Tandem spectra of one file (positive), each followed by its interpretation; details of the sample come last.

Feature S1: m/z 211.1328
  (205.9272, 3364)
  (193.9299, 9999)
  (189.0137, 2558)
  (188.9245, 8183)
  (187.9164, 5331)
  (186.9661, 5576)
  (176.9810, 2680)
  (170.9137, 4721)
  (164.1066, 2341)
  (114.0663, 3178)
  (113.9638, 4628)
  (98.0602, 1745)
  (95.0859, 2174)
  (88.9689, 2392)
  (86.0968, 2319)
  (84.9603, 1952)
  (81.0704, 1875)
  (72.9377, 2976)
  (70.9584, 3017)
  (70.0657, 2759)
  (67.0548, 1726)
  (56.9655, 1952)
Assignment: Low-mass fragments fit 95.0859 C7H11+, 86.0968 C5H12N+, 81.0704 C6H9+, 67.0548 C5H7+. Eluted at 395 s.

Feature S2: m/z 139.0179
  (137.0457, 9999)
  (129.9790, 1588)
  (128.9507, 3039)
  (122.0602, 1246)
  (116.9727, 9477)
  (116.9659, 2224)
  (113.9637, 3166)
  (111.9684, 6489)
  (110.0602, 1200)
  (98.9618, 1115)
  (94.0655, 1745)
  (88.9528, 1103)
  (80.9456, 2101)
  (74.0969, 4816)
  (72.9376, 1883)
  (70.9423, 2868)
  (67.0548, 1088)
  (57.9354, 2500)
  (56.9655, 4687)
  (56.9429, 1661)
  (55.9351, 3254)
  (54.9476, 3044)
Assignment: Likely inorganic or metal-containing ion. Estimated probability 0.80. Eluted at 391 s.

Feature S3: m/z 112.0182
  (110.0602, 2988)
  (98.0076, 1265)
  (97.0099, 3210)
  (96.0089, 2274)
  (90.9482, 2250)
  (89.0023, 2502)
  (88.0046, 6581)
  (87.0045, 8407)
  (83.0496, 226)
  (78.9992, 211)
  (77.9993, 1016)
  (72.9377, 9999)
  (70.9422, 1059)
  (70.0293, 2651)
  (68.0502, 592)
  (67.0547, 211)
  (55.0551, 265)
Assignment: Not annotated. Eluted at 396 s.

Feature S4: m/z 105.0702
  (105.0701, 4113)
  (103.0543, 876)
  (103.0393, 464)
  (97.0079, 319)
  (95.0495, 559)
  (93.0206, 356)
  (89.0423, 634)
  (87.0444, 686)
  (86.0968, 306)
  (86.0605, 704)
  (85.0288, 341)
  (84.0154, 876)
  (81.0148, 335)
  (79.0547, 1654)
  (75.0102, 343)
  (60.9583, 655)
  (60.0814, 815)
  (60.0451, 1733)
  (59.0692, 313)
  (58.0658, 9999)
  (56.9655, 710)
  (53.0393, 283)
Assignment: Best ion formula, uncertain: C8H9+. May be an in-source fragment. Much of the strong signal is not assigned to this ion. Eluted at 398 s.

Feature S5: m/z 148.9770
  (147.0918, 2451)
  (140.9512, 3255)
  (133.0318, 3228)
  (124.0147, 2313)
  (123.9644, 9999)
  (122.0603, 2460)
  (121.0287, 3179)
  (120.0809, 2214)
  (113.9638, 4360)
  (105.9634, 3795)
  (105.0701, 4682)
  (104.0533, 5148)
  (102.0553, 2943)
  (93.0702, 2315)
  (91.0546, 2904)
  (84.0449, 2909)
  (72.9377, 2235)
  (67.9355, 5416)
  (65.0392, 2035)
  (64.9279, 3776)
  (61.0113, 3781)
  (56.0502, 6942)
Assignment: Likely inorganic or metal-containing ion. This scan alone may not settle the call. Estimated probability 0.78. Eluted at 392 s.

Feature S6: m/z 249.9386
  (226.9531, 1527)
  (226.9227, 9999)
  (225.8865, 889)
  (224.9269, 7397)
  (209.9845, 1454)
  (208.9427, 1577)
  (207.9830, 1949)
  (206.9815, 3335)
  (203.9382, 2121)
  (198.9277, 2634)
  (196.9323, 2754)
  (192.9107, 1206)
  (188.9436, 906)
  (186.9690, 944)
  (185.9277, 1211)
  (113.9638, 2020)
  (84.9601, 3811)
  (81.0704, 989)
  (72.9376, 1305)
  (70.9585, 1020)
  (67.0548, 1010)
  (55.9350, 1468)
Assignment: Likely inorganic or metal-containing ion. Estimated probability 0.65. Eluted at 390 s.

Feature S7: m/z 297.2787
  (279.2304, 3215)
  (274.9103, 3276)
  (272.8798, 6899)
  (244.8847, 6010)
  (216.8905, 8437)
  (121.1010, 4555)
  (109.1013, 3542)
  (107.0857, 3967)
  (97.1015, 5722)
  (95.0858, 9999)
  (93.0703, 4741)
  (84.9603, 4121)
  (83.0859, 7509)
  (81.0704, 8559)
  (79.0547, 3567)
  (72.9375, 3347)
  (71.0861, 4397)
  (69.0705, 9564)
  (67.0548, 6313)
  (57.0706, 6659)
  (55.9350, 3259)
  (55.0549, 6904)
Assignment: Tentatively the lipid FA 18:1 methyl ester (C19H36O2, [M+H]+). Estimated probability 0.60. Eluted at 393 s.

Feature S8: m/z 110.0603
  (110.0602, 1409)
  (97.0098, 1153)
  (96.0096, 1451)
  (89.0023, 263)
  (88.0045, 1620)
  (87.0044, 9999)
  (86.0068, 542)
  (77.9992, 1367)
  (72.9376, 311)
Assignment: Ion formula C6H8NO+; adduct and structure open. This scan alone may not settle the call. Much of the strong signal is not assigned to this ion. Eluted at 391 s.

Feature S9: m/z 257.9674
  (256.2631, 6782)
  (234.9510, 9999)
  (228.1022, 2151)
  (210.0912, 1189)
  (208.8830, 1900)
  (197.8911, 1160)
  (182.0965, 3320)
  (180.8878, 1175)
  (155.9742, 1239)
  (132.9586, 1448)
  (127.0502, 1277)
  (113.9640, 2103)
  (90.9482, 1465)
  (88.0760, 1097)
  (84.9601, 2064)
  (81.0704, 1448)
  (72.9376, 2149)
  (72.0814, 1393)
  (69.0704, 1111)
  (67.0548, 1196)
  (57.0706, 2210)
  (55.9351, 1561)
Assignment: Low-mass fragments fit 57.0706 C4H9+. Eluted at 401 s.

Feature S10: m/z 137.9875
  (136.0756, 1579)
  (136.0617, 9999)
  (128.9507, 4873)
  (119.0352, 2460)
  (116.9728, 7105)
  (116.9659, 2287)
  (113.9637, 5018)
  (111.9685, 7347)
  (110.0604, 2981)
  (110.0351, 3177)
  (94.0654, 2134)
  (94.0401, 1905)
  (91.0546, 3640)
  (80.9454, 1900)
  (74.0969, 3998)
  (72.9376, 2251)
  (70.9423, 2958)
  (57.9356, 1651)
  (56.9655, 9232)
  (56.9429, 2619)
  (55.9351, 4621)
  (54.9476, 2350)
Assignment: Likely inorganic or metal-containing ion. This scan alone may not settle the call. Estimated probability 0.78. Eluted at 392 s.

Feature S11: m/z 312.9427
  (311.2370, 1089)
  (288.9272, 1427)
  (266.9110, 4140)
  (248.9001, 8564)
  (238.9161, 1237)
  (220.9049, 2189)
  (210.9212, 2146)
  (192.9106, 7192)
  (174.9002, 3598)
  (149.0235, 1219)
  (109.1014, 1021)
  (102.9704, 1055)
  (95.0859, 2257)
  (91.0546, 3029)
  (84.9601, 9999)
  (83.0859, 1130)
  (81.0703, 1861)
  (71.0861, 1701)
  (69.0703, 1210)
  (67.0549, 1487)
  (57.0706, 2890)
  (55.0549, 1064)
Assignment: Likely inorganic or metal-containing ion. Estimated probability 0.80. Eluted at 391 s.

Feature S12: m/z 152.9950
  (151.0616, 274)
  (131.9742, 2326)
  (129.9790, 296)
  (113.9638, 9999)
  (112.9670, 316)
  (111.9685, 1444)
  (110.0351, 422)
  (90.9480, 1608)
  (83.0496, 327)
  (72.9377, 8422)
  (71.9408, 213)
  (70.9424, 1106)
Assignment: Likely inorganic or metal-containing ion. Estimated probability 0.80. Eluted at 395 s.

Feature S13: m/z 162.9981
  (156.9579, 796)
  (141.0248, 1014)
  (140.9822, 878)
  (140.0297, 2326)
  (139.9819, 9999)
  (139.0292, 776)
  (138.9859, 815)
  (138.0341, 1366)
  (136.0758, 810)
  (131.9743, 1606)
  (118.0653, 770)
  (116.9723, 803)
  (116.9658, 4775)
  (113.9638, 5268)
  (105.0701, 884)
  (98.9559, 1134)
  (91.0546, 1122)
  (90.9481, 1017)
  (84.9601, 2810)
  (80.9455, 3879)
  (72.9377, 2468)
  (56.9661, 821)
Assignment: Likely inorganic or metal-containing ion. This scan alone may not settle the call. Estimated probability 0.78. Eluted at 389 s.

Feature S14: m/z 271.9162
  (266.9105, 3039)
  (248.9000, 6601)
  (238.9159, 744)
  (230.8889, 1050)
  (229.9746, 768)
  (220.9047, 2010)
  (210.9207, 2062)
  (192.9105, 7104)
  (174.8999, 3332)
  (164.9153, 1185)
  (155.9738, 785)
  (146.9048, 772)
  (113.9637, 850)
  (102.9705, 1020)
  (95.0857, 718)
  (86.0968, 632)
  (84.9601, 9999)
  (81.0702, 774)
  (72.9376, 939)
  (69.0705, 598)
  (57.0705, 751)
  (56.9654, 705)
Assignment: Likely inorganic or metal-containing ion. Estimated probability 0.80. Eluted at 391 s.

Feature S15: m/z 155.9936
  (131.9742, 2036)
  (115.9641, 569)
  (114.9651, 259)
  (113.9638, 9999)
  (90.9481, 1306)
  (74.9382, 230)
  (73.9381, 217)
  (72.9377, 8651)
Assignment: Likely inorganic or metal-containing ion. Estimated probability 0.80. Eluted at 396 s.

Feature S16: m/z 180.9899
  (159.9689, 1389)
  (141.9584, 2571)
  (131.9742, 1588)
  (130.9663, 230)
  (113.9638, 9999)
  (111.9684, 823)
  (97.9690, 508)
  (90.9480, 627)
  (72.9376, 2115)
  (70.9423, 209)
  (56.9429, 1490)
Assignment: Likely inorganic or metal-containing ion. Estimated probability 0.80. Eluted at 392 s.

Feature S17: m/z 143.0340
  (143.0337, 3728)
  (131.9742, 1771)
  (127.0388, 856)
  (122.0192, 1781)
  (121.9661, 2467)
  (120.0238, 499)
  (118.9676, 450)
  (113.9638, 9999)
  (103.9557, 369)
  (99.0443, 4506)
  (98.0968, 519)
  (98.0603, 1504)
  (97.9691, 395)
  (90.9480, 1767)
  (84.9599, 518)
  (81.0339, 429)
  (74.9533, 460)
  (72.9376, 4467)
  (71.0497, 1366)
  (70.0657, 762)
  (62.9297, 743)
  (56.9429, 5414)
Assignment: Losses from the precursor: CO2 to 99.0443. Ion formula C6H7O4+; adduct and structure open. This scan alone may not settle the call. Much of the strong signal is not assigned to this ion. Eluted at 389 s.

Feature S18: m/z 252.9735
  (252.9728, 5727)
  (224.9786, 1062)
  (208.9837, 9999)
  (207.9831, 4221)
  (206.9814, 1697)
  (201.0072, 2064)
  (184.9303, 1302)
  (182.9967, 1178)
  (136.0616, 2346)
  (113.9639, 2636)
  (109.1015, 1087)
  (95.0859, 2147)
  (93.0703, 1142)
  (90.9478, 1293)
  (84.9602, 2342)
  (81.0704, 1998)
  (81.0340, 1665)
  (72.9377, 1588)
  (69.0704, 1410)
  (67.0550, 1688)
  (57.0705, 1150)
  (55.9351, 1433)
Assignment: Losses from the precursor: CO to 224.9786, CO2 to 208.9837. Eluted at 393 s.

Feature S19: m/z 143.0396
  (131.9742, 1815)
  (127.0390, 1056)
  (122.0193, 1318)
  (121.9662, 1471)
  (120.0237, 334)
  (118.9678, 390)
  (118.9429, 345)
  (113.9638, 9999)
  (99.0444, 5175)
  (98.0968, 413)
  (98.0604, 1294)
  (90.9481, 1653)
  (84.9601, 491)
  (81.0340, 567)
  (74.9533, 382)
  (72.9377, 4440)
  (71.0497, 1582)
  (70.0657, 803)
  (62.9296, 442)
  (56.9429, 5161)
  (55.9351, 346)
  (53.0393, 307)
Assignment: Likely inorganic or metal-containing ion. This scan alone may not settle the call. Estimated probability 0.78. Eluted at 394 s.

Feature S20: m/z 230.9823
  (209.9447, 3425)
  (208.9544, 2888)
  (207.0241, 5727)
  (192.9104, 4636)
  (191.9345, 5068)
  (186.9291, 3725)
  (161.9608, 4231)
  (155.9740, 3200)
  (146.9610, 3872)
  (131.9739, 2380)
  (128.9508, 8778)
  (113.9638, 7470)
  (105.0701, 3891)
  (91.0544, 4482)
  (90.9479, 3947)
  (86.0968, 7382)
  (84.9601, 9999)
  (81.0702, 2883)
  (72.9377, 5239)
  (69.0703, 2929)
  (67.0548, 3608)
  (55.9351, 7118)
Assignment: Probably not a sample metabolite as such: iron adduct ion, FeC6H9NO5+. This scan alone may not settle the call. Estimated probability 0.88. Eluted at 395 s.

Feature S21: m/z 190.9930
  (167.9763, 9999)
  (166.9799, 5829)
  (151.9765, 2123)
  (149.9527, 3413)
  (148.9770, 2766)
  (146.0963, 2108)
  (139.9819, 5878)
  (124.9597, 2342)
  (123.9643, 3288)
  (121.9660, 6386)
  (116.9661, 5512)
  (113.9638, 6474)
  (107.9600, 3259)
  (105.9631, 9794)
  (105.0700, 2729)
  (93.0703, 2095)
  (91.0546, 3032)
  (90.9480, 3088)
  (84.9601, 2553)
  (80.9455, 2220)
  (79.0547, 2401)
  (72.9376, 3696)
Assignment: Likely inorganic or metal-containing ion. Estimated probability 0.80. Eluted at 392 s.

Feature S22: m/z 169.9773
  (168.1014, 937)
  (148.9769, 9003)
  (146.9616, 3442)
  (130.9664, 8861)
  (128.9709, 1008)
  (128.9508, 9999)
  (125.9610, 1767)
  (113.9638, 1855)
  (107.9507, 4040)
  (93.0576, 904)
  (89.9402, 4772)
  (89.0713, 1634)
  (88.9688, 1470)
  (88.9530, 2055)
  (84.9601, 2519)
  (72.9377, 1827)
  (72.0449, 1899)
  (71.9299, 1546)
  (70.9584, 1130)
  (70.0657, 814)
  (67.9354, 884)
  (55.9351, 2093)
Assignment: Likely inorganic or metal-containing ion. Estimated probability 0.80. Eluted at 394 s.

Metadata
Sample origin: Mus musculus
Instrument: Q Exactive Plus
Study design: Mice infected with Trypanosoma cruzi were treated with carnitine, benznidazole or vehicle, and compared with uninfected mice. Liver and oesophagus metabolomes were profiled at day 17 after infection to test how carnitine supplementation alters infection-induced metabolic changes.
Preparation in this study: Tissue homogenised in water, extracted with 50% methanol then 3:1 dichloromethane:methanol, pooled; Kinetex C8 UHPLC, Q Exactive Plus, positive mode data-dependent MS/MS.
This injection: method: C8 column, positive mode, Q Exactive Plus; treatment: infected, carnitine; time: 17 days after infection; material: oesophagus; health: acute Chagas disease; strain: C3H/HeJ
Project: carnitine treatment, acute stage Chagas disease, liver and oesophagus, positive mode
Keywords: Chagas disease, treatment, carnitine, benznidazole, liver, oesophagus
Repository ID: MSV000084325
